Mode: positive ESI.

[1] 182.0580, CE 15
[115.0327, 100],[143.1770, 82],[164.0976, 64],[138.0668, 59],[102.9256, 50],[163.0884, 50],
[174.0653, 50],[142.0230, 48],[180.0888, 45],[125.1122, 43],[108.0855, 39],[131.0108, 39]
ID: Tentative composition C7H13KNO2+. Another ion of the same compound would help confirm this. Some main peaks are unassigned, so the spectrum may be mixed. The spectrum may be mixed. RT 0.5 min.

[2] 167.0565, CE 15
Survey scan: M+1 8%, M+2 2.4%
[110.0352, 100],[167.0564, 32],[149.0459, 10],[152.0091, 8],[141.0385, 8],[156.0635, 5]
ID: Fragment formulas: 149.0459 C6H5N4O+, 110.0352 C4H4N3O+. Tentatively 1-Methylxanthine, Cn1c(=O)[nH]c2nc[nH]c2c1=O (C6H6N4O2, [M+H]+). RT 0.9 min.
Candidates for C6H6N4O2 [M+H]+, with the chance of each: 1-Methylxanthine, Cn1c(=O)[nH]c2nc[nH]c2c1=O 64%; 3-imino-5-methylpyrrolo[3,4-c]pyrazole-4,6-diol, Cn1c(O)c2c(c1O)C(=N)N=N2 5%; something else 31%

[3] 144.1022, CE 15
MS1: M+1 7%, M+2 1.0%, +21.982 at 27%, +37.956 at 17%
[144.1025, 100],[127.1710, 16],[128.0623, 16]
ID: Ion formula C7H14NO2+; adduct and structure open. A better scan would help confirm this. RT 0.4 min.

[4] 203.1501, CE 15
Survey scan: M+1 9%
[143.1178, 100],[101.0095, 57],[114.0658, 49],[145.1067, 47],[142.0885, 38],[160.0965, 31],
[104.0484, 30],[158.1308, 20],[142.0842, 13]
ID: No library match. Ranked ion formulas (unconfirmed): C8H19N4O2+ (score 0.52, explains 69%). If right, neutral C8H18N4O2, [M+H]+. If C8H19N4O2+: assigned ions: 143.1178 C7H15N2O+, 114.0658 C4H8N3O+. RT 0.8 min.

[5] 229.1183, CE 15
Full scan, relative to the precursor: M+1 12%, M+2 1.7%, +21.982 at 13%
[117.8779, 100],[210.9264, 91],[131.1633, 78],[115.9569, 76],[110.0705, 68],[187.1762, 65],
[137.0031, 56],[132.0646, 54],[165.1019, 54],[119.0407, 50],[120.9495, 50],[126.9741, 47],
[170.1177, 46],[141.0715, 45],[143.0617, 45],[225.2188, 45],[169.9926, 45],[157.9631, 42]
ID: Tentative composition C10H17N2O4+. A better scan would help confirm this. Some main peaks are unassigned, so the spectrum may be mixed. RT 0.8 min.

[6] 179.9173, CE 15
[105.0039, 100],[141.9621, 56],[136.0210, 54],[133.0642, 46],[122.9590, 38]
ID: Tentative composition C3BrN3Na+. Some main peaks are unassigned, so the spectrum may be mixed. RT 0.3 min.

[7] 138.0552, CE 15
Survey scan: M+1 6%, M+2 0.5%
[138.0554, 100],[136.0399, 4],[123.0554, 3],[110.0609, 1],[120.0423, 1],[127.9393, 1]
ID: Ion formula C7H8NO2+; adduct and structure open. A better scan would help confirm this. RT 0.7 min.

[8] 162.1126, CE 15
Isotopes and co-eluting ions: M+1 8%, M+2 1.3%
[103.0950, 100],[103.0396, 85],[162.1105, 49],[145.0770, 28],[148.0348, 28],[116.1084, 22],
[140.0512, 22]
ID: Fragment formulas: 116.1084 C6H14NO+, 103.0396 C4H7O3+. Tentative composition C7H16NO3+. Some main peaks are unassigned, so the spectrum may be mixed. RT 0.7 min.

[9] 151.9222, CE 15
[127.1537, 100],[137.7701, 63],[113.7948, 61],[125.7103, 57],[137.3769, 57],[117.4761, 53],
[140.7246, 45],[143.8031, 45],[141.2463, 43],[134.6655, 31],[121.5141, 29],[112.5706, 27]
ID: Likely inorganic or metal-containing ion. A better scan would help confirm this. RT 0.4 min.

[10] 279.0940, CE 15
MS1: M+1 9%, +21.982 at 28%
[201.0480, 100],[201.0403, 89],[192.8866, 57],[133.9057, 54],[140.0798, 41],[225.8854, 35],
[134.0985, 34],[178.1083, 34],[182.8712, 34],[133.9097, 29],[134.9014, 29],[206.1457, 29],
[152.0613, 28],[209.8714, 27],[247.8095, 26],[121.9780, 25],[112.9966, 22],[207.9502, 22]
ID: Ion formula C18H16OP+; adduct and structure open. A better scan would help confirm this. Some main peaks are unassigned, so the spectrum may be mixed. RT 0.3 min.

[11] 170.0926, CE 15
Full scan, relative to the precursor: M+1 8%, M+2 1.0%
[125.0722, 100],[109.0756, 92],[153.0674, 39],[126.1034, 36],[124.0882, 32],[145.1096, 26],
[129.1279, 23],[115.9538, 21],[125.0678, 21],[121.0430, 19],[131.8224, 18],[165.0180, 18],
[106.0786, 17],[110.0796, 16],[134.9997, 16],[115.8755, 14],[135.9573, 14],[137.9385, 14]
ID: Tentative composition C7H12N3O2+. Some main peaks are unassigned, so the spectrum may be mixed. RT 0.6 min.

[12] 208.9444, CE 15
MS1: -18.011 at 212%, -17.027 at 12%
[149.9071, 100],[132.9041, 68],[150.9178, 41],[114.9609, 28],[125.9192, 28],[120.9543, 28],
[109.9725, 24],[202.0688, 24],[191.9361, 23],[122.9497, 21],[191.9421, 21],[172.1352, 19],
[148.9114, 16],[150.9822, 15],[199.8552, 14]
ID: Likely inorganic or metal-containing ion. A better scan would help confirm this. RT 0.3 min.

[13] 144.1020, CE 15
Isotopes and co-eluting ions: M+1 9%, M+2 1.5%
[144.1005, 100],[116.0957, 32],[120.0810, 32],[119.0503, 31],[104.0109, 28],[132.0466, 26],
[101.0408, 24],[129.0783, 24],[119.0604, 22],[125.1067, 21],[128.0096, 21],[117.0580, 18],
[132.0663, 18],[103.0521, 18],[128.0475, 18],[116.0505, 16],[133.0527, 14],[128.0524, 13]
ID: Ion formula C7H14NO2+; adduct and structure open. A better scan would help confirm this. Some main peaks are unassigned, so the spectrum may be mixed. RT 0.8 min.

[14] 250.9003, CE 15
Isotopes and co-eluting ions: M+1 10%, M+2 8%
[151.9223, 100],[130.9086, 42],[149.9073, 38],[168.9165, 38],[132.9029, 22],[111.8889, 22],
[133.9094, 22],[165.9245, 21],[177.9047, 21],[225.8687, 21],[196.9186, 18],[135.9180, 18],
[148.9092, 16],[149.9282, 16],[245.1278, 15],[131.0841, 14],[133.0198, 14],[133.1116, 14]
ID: Likely inorganic or metal-containing ion. A better scan would help confirm this. RT 0.3 min.

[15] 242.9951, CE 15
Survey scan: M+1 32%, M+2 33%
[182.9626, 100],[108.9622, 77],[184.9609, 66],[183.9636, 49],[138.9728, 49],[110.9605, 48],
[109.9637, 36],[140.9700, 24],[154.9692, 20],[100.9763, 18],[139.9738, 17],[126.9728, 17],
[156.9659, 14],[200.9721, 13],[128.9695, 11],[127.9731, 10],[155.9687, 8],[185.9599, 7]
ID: Likely inorganic or metal-containing ion. RT 0.6 min.

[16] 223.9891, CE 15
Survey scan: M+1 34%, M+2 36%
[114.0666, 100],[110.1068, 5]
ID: Likely inorganic or metal-containing ion. A better scan would help confirm this. RT 0.7 min.

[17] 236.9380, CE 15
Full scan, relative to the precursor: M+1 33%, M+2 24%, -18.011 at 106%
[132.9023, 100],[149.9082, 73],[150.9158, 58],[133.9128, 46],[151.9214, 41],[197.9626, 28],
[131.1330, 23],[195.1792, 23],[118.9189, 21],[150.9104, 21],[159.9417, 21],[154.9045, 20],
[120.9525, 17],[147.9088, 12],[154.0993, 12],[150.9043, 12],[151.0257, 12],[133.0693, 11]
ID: Likely inorganic or metal-containing ion. A better scan would help confirm this. RT 0.2 min.

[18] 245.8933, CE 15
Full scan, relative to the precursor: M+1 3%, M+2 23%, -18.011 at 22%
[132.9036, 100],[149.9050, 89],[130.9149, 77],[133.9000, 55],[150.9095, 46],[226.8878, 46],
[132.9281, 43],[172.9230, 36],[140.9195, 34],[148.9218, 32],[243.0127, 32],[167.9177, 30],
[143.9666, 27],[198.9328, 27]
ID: Likely inorganic or metal-containing ion. A better scan would help confirm this. RT 0.5 min.

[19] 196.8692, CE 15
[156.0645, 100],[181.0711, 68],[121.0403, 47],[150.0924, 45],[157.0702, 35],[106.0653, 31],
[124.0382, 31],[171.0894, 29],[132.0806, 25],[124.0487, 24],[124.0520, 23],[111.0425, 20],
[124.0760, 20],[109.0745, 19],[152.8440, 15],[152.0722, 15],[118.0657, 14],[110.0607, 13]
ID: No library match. No confident formula. The spectrum may be mixed. RT 0.8 min.

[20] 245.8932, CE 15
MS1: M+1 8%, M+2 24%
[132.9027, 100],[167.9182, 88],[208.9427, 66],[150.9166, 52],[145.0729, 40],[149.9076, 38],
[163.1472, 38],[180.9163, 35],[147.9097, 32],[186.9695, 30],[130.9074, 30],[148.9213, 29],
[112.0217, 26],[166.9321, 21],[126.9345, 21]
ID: Likely inorganic or metal-containing ion. A better scan would help confirm this. RT 0.2 min.

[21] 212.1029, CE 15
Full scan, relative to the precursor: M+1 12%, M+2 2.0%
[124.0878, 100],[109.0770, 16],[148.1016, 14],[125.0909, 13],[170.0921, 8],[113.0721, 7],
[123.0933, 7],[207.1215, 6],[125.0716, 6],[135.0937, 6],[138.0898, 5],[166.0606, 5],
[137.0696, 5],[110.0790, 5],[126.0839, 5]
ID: Ion C9H14N3O3+, likely [M+H]+ of C9H13N3O3; structure open. Class: Carboxylic acids and derivatives. A better scan would help confirm this. RT 0.8 min.

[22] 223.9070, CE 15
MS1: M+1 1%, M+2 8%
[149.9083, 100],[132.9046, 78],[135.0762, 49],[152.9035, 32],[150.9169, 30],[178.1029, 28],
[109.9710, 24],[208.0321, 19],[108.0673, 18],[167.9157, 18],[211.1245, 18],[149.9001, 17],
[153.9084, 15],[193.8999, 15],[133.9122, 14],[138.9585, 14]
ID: Likely inorganic or metal-containing ion. A better scan would help confirm this. RT 0.2 min.

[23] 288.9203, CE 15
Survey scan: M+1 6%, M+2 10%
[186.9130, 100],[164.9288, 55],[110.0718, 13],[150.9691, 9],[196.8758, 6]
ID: Likely inorganic or metal-containing ion. RT 0.7 min.

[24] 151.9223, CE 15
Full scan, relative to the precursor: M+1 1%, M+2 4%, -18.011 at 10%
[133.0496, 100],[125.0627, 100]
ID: Likely inorganic or metal-containing ion. A better scan would help confirm this. RT 0.1 min.

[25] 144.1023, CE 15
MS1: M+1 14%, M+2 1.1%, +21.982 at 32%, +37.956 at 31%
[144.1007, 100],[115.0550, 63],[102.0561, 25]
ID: Tentative composition C7H14NO2+. A better scan would help confirm this. RT 0.1 min.

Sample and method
Mass spectrometer: Waters SYNAPT G2-S
